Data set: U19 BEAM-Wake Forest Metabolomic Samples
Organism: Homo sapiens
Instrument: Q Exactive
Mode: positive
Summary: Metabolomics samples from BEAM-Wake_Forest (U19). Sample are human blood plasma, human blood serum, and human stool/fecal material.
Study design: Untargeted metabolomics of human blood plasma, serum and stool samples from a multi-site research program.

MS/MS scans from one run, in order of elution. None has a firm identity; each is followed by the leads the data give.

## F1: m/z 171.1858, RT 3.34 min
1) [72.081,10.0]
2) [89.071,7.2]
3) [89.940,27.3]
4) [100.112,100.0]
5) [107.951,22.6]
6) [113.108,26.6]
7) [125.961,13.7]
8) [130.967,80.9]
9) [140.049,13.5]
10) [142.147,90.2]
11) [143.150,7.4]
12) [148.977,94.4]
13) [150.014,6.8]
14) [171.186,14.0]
The ion is C10H23N2+. A better scan would help confirm this. Some main peaks are unassigned, so the spectrum may be mixed.

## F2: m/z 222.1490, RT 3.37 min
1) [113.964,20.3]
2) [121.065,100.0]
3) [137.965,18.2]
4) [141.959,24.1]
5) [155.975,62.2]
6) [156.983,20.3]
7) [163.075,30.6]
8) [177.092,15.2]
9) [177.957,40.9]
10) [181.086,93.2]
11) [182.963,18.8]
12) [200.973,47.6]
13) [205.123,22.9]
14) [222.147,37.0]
Ion formula probably C13H20NO2+. Some main peaks are unassigned, so the spectrum may be mixed.

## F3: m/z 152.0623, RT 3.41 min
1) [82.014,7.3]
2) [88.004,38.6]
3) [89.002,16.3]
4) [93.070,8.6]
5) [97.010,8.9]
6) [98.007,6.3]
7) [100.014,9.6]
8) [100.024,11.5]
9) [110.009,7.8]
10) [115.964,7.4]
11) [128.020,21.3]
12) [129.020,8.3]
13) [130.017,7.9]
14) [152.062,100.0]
No confident match or formula.

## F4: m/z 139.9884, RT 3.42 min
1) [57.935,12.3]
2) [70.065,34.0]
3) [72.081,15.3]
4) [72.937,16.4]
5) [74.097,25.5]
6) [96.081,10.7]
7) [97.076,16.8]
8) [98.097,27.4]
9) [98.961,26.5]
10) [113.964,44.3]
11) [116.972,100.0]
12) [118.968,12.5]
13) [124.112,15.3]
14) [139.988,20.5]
Reads as inorganic or metal-containing ion. Estimated probability 0.80.

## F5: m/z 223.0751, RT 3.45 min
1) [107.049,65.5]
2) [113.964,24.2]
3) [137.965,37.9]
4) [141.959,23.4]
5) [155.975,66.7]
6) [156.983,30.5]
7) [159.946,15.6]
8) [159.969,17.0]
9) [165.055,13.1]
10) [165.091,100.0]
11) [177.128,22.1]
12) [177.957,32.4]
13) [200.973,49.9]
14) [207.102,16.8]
Fragments with one fitting formula: 107.049 C7H7O+.

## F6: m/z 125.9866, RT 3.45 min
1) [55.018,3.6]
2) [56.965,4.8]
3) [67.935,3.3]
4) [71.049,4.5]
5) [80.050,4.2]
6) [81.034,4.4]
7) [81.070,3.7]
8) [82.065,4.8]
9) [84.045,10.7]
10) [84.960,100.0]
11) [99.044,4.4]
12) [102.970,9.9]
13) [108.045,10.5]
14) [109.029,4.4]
Likely calcium adduct ion: CaC3H4NO2+. Estimated probability 0.65.

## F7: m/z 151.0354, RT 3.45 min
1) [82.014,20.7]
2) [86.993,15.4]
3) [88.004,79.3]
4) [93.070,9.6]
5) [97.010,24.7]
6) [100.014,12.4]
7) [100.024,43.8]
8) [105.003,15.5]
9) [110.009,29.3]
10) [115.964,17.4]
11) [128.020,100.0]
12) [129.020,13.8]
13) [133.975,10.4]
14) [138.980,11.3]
Likely magnesium adduct ion: MgC5H7N2O2+. A better scan would help confirm this. Estimated probability 0.77.

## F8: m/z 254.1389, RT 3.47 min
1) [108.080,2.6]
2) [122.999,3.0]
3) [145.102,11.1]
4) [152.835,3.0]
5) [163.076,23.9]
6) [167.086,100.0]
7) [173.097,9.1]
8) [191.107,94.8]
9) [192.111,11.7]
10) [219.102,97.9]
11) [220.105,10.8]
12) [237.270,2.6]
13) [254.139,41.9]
The ion is C13H20NO4+. Estimated probability 1.00.
Assigned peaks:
  m/z 254.139 precursor
  m/z 219.102 C13H15O3+ loss of H2O + NH3
  m/z 191.107 C12H15O2+ loss of CH5NO2
  m/z 173.097 C12H13O+ loss of CH7NO3
  m/z 163.076 C10H11O2+ loss of C3H9NO2
  m/z 145.102 C11H13+ loss of C2H7NO4

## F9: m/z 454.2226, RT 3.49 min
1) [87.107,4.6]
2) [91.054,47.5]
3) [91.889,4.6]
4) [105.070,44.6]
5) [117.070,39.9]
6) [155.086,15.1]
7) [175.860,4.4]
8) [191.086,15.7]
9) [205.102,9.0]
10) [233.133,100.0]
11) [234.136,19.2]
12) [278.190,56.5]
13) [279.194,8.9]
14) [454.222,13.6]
Likely C[N+](C)(CCC=C1c2ccccc2CCc2ccccc21)C1OC(C(=O)[O-])C(O)C(O)C1O (C26H31NO6, [M+H]+). Estimated probability 0.76.
Structure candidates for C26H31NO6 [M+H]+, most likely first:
  76% C[N+](C)(CCC=C1c2ccccc2CCc2ccccc21)C1OC(C(=O)[O-])C(O)C(O)C1O
  24% not listed
Assigned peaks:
  m/z 454.222 precursor
  m/z 278.190 C20H24N+ loss of C6H8O6
  m/z 233.133 C18H17+
  m/z 205.102 C16H13+
  m/z 191.086 C15H11+
  m/z 155.086 C12H11+
  m/z 117.070 C9H9+
  m/z 105.070 C8H9+
  m/z 91.054 C7H7+ benzyl/tropylium

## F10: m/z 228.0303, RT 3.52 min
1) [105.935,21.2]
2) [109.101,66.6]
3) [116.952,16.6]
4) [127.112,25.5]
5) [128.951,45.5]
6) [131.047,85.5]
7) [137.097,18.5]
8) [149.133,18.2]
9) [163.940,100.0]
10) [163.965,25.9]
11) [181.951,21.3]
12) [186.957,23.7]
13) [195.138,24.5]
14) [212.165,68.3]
Unassigned.

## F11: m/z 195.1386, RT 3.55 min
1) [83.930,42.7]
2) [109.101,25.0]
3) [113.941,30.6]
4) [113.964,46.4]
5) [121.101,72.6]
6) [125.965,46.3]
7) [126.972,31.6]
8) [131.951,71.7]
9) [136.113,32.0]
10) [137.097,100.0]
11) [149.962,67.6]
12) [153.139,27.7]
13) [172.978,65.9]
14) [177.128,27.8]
Ion C12H19O2+, likely [M+H]+ of C12H18O2; structure open. Some main peaks are unassigned, so the spectrum may be mixed.

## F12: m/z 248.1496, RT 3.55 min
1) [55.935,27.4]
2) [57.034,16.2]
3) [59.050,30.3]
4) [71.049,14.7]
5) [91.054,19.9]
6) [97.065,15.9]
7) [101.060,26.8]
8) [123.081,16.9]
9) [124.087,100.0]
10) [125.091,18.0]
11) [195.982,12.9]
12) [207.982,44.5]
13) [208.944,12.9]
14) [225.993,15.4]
Ion formula probably C11H22NO5+. A better scan would help confirm this.

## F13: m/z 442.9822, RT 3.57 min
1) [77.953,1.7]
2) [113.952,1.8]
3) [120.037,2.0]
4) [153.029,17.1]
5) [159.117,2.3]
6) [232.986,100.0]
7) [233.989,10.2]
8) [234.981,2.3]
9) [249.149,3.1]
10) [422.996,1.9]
Reads as inorganic or metal-containing ion. Estimated probability 0.80.

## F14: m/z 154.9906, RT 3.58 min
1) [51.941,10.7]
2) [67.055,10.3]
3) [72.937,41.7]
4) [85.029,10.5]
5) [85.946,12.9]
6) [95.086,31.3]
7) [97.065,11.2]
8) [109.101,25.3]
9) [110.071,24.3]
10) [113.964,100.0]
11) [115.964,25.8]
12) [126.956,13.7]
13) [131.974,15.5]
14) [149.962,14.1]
Reads as inorganic or metal-containing ion. Estimated probability 0.80.

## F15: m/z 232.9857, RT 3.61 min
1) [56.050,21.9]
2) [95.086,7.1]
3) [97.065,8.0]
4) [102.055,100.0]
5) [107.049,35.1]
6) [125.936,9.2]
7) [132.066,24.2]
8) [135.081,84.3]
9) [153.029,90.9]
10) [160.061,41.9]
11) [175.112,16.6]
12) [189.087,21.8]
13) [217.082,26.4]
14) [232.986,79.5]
Neutral losses: SO3 to 153.029.

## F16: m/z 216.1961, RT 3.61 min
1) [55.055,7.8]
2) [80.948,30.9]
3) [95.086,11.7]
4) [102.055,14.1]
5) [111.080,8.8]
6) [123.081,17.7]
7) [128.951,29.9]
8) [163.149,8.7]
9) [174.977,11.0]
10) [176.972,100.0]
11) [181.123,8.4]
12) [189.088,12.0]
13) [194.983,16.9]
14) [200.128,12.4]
Ion C12H26NO2+, likely [M+NH4]+ of C12H22O2; structure open. Some main peaks are unassigned, so the spectrum may be mixed.

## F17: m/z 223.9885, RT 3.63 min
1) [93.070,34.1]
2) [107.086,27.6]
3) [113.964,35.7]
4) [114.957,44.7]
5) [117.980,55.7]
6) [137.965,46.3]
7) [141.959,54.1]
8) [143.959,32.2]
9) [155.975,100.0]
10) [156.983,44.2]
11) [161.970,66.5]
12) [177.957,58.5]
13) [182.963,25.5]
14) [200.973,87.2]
Reads as inorganic or metal-containing ion. Estimated probability 0.65.

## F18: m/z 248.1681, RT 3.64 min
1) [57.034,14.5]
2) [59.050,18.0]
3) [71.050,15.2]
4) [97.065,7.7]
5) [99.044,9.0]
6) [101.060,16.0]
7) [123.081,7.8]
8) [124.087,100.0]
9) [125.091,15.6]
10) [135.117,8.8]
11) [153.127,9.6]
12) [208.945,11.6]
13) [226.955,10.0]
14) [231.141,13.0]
The ion is C12H26NO2S+. A better scan would help confirm this.

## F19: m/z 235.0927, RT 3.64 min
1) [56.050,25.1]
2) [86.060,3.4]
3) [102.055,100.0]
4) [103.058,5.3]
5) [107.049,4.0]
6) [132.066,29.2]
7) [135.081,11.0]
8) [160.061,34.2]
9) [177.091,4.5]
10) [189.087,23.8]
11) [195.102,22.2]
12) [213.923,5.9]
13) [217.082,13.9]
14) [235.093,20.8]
Tentatively Ethylenediaminetriacetic acid, O=C(O)CNCCN(CC(=O)O)CC(=O)O (C8H14N2O6, [M+H]+). Estimated probability 0.69.
Structure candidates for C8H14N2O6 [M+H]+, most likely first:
  69% Ethylenediaminetriacetic acid, O=C(O)CNCCN(CC(=O)O)CC(=O)O
  31% not listed
Assigned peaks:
  m/z 235.093 precursor
  m/z 217.082 C8H13N2O5+ loss of H2O
  m/z 189.087 C7H13N2O4+ loss of CH2O2
  m/z 160.061 C6H10NO4+ loss of C2H5NO2
  m/z 132.066 C5H10NO3+ loss of C3H5NO3
  m/z 107.049 C7H7O+ loss of CH8N2O5
  m/z 102.055 C4H8NO2+ loss of C4H7NO4
  m/z 56.050 C3H6N+ loss of C5H9NO6

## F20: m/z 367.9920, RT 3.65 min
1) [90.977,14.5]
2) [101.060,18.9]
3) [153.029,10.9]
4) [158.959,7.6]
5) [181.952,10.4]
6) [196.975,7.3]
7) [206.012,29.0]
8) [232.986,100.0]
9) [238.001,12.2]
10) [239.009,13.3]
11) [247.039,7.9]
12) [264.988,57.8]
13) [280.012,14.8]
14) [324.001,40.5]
Neutral losses: CO2 to 324.001. Fragments with one fitting formula: 101.060 C5H9O2+.

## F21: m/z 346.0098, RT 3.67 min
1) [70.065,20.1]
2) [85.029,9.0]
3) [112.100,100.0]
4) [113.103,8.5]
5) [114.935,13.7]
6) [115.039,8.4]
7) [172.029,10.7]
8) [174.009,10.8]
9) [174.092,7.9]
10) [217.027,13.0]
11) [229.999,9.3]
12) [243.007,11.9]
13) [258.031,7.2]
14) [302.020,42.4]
Neutral losses: CO2 to 302.020. Fragments with one fitting formula: 115.039 C5H7O3+, 85.029 C4H5O2+, 70.065 C4H8N+. Possible markers: 70.065 (proline immonium).

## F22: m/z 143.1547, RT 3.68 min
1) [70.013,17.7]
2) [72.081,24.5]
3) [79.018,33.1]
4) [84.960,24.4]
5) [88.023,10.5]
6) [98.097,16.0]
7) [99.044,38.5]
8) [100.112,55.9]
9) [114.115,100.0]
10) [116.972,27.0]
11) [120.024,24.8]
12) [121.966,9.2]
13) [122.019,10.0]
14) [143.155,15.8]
Ion C8H19N2+, likely [M+H]+ of C8H18N2; structure open. Estimated probability 0.85.
Assigned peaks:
  m/z 143.155 precursor
  m/z 100.112 C6H14N+ loss of C2H5N
  m/z 98.097 C6H12N+ loss of C2H7N
  m/z 72.081 C4H10N+ loss of C4H9N

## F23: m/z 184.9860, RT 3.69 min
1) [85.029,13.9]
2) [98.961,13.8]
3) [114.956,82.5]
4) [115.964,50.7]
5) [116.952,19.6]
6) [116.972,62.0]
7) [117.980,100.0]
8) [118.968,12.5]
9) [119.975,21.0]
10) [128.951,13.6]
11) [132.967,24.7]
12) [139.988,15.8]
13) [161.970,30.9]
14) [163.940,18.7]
Reads as inorganic or metal-containing ion. Estimated probability 0.80.

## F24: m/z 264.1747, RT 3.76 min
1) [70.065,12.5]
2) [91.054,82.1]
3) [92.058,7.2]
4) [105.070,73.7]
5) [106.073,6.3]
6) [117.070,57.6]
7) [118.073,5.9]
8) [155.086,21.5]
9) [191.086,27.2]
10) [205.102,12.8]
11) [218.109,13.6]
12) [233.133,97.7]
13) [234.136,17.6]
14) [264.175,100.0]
Likely Nortriptyline, CNCCC=C1c2ccccc2CCc2ccccc21 (C19H21N, [M+H]+). Estimated probability 0.74.
Structure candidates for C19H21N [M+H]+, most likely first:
  74% Nortriptyline, CNCCC=C1c2ccccc2CCc2ccccc21
  26% not listed
Assigned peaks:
  m/z 264.175 precursor
  m/z 233.133 C18H17+ loss of CH5N
  m/z 218.109 C17H14+•
  m/z 205.102 C16H13+ loss of C3H9N
  m/z 191.086 C15H11+ loss of C4H11N
  m/z 155.086 C12H11+ loss of C7H11N
  m/z 117.070 C9H9+ loss of C10H13N
  m/z 105.070 C8H9+ loss of C11H13N
  m/z 91.054 C7H7+ benzyl/tropylium
  m/z 70.065 C4H8N+ loss of C15H14

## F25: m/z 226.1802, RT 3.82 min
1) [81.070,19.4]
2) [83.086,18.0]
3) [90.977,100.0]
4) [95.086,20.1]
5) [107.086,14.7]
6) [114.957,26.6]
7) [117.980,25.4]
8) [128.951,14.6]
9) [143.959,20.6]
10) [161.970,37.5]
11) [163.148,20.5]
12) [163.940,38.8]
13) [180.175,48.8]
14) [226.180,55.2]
The ion is C13H24NO2+. A better scan would help confirm this. Some main peaks are unassigned, so the spectrum may be mixed.

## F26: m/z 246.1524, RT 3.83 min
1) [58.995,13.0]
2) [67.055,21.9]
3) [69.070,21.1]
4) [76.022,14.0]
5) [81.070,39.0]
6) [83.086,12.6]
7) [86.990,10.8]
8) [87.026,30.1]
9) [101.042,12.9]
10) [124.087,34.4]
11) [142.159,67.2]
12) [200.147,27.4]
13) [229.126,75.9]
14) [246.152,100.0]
Tentatively 2-octyl-1,3-thiazolidine-4-carboxylic acid, CCCCCCCCC1NC(C(=O)O)CS1 (C12H23NO2S, [M+H]+). Estimated probability 0.70.
Structure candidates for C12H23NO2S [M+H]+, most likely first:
  70% 2-octyl-1,3-thiazolidine-4-carboxylic acid, CCCCCCCCC1NC(C(=O)O)CS1
  30% not listed
Assigned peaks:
  m/z 246.152 precursor
  m/z 229.126 C12H21O2S+ loss of NH3
  m/z 200.147 C11H22NS+ loss of CH2O2
  m/z 142.159 C9H20N+ loss of C3H4O2S
  m/z 101.042 C5H9S+ loss of C7H15NO2
  m/z 87.026 C4H7S+ loss of C8H17NO2
  m/z 86.990 C3H3OS+ loss of C9H21NO
  m/z 83.086 C6H11+ loss of C6H13NO2S
  m/z 81.070 C6H9+ loss of C6H15NO2S
  m/z 76.022 C2H6NS+ loss of C10H18O2
  m/z 69.070 C5H9+ loss of C7H15NO2S
  m/z 67.055 C5H7+ loss of C7H17NO2S
  m/z 58.995 C2H3S+ loss of C10H21NO2

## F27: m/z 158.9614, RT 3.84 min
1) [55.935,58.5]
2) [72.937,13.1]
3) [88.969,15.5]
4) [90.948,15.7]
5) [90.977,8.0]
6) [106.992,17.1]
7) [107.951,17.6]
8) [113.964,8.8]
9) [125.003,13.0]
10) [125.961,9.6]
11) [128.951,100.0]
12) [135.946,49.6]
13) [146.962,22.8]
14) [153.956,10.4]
Reads as inorganic or metal-containing ion. Estimated probability 0.80.

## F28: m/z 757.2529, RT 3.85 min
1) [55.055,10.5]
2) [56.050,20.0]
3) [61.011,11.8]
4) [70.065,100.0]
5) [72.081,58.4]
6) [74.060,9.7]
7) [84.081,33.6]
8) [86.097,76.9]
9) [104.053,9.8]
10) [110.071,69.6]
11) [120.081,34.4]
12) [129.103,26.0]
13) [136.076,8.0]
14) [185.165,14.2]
Fragments with one fitting formula: 136.076 C8H10NO+, 129.103 C6H13N2O+, 120.081 C8H10N+, 110.071 C5H8N3+, 86.097 C5H12N+, 84.081 C5H10N+, 74.060 C3H8NO+, 72.081 C4H10N+, 70.065 C4H8N+, 56.050 C3H6N+, 55.055 C4H7+. Possible markers: 120.081 (phenylalanine immonium), 110.071 (histidine immonium), 86.097 (leucine or isoleucine immonium).

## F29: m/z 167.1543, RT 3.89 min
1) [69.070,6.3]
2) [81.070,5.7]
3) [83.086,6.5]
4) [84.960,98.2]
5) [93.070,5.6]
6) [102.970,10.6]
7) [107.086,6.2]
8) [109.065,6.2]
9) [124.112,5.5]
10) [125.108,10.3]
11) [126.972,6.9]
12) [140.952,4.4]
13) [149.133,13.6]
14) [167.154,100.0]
Ion formula probably C10H19N2+. This spectrum alone may not be enough to confirm it.
